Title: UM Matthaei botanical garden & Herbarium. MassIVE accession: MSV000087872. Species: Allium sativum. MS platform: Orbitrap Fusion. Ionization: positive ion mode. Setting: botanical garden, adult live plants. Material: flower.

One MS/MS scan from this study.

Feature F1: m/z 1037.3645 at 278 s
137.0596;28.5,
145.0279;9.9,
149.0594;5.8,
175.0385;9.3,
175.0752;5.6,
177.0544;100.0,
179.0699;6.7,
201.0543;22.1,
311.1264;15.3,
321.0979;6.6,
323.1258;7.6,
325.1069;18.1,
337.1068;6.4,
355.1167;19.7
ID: Tentative composition C52H61O22+. Class: Lignan glycosides. (p = 0.85).
Fragment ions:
137.0596: C8H9O2+
145.0279: C9H5O2+
149.0594: C9H9O2+
175.0385: C10H7O3+
175.0752: C11H11O2+
177.0544: C10H9O3+
179.0699: C10H11O3+
201.0543: C12H9O3+
311.1264: C19H19O4+
321.0979: C16H17O7+
325.1069: C19H17O5+
337.1068: C20H17O5+
355.1167: C20H19O6+
